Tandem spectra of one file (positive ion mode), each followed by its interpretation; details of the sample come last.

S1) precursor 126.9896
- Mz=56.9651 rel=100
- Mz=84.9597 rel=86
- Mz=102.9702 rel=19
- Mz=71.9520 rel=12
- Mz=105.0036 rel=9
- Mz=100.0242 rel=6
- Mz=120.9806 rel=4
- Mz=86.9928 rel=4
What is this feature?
Likely inorganic or metal-containing ion. Confidence 0.80. It comes off at 1.1 min.

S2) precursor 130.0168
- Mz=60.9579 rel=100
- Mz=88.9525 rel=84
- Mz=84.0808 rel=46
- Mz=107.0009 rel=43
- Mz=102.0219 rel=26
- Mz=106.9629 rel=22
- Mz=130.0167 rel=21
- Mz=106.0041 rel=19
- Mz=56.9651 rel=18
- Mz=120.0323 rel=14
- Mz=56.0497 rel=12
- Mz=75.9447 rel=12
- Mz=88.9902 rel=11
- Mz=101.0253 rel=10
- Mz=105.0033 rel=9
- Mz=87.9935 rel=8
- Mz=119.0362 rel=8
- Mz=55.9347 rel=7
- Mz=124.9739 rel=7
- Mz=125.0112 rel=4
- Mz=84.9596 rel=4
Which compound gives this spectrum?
Mass differences fit CO to 102.0219. It comes off at 1.1 min.

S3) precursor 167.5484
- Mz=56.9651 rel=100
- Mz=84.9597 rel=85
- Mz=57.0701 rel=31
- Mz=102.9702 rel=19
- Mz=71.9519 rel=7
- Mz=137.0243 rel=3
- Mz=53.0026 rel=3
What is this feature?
Likely inorganic or metal-containing ion. Confidence 0.80. It comes off at 1.1 min.

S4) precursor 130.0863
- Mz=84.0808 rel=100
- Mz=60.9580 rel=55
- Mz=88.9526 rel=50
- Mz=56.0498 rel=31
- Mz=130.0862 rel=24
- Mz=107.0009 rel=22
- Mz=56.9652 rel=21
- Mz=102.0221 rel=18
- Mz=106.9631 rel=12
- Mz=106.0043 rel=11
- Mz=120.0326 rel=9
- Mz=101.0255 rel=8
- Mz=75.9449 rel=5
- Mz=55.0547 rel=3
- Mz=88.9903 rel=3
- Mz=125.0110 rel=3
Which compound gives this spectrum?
[M+H]+ of C6H11NO2, probably Pipecolic acid, O=C(O)C1CCCCN1. Much of the strong signal is not assigned to this ion. It comes off at 1.1 min.

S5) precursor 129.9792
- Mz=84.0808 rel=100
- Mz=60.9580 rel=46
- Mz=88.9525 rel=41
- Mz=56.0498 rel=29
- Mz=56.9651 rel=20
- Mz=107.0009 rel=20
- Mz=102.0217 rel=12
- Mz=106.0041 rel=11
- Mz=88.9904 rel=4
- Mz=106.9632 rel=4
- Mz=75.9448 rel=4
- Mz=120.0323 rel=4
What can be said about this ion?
Probably not a sample metabolite as such: nickel adduct ion, NiC3H6NO+. This scan alone may not settle the call. Confidence 0.80. It comes off at 1.1 min.

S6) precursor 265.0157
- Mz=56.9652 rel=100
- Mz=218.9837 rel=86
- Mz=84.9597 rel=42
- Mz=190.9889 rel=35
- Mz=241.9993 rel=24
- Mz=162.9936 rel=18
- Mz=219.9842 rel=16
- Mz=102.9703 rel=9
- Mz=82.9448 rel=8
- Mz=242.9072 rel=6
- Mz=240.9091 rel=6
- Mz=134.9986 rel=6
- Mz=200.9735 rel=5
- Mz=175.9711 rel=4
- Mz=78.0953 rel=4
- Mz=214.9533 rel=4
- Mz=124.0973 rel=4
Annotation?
Likely metal adduct ion. Confidence 0.56. It comes off at 1.1 min.

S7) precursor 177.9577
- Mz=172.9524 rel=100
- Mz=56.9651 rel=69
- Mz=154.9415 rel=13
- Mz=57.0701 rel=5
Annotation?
Likely inorganic or metal-containing ion. Confidence 0.80. It comes off at 1.1 min.

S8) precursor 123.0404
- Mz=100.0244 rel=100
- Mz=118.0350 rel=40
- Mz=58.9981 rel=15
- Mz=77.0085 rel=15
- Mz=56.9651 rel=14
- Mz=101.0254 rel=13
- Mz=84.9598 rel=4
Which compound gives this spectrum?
Probably not a sample metabolite as such: magnesium adduct ion, MgC4H7N2O+. Confidence 0.54. It comes off at 1.1 min.

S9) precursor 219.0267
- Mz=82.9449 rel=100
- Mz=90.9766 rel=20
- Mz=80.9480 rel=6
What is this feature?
Likely inorganic or metal-containing ion. This scan alone may not settle the call. Confidence 0.78. It comes off at 1.2 min.

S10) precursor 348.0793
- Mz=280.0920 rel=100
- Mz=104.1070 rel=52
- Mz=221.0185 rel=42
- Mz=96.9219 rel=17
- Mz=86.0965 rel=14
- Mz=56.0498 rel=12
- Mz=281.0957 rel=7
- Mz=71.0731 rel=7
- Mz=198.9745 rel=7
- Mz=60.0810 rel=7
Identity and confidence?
Ranked ion formulas (unconfirmed): C13H15N3NaO7+, score 0.12. By mass alone: 104.1070 C5H14NO+, 86.0965 C5H12N+, 60.0810 C3H10N+, 56.0498 C3H6N+. It comes off at 1.2 min.

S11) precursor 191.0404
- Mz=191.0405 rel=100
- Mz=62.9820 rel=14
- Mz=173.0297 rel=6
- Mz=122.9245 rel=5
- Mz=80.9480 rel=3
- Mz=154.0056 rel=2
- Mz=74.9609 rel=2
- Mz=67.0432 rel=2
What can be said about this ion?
Likely inorganic or metal-containing ion. Confidence 0.65. It comes off at 1.2 min.

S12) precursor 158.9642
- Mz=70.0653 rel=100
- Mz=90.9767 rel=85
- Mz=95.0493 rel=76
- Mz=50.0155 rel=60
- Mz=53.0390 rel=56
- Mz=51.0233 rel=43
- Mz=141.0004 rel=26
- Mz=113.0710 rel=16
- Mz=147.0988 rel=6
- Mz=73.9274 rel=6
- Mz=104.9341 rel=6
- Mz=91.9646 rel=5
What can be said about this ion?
No annotation. It comes off at 1.2 min.

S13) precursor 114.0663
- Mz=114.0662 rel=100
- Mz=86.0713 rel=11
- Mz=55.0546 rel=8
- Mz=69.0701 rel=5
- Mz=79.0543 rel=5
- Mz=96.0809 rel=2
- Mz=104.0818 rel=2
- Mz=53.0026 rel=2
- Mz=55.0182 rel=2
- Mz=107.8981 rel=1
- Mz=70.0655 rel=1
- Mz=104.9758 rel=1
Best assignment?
Tentatively Creatinine, CN1CC(=O)NC1=N (C4H7N3O, [M+H]+). It comes off at 1.2 min.

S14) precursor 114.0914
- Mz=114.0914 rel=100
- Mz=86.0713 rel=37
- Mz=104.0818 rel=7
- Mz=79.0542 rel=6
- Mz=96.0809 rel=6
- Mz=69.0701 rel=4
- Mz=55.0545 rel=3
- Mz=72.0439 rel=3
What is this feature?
The ion is C6H12NO+. It comes off at 1.3 min.

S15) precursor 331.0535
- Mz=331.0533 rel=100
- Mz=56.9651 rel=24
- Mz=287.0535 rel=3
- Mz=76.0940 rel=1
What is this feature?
The ion is C10H16KN2O8+. Another ion of the same compound would help confirm this. It comes off at 1.3 min.

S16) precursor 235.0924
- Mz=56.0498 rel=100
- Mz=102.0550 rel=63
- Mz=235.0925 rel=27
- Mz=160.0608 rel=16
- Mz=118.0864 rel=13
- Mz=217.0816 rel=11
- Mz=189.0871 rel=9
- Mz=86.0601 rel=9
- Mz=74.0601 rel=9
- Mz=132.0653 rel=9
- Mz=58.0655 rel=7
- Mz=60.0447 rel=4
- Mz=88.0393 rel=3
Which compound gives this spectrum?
[M+H]+ of C8H14N2O6, probably Ethylenediaminetriacetic acid, O=C(O)CNCCN(CC(=O)O)CC(=O)O. Confidence 0.71. It comes off at 1.3 min.
Assigned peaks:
56.0498 C3H6N+
58.0655 C3H8N+
74.0601 C3H8NO+
86.0601 C4H8NO+
102.0550 C4H8NO2+ (*CCNCC(=O)O)
118.0864 C5H12NO2+
132.0653 C5H10NO3+
160.0608 C6H10NO4+ (*CCN(CC(=O)O)CC(=O)O)
189.0871 C7H13N2O4+ loss of CH2O2
217.0816 C8H13N2O5+ loss of H2O
235.0925 C8H15N2O6+ (precursor)
Candidates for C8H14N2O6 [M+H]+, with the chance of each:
Ethylenediaminetriacetic acid, O=C(O)CNCCN(CC(=O)O)CC(=O)O 0.71
none of these 0.29

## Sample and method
Organism: Homo sapiens
Instrument: Q Exactive
Study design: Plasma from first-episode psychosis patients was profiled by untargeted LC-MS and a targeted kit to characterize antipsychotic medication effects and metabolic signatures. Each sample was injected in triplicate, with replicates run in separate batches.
Clinical group: first episode psychosis
Material: plasma
Project: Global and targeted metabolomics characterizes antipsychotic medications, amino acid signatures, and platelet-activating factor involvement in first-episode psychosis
